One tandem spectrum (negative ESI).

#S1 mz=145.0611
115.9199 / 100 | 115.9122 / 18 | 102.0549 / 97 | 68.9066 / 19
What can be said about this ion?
Ion C5H9N2O3-, likely [M-H]- of C5H10N2O3; structure open. Some main peaks are unassigned, so the spectrum may be mixed. The spectrum may be mixed. Observed at 1.3 min. Collision energy 57.

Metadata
Acquired on: Thermo Q Exactive HF hybrid Orbitrap
Run details: medium: Brain Heart Infusion; dose: 20 µM; run type: medium control; material: bacterial growth medium; chromatography: HILIC; ACQUITY UPLC BEH Amide (150 x 2.1mm,1.7um); sample source: bacterial growth media
Title: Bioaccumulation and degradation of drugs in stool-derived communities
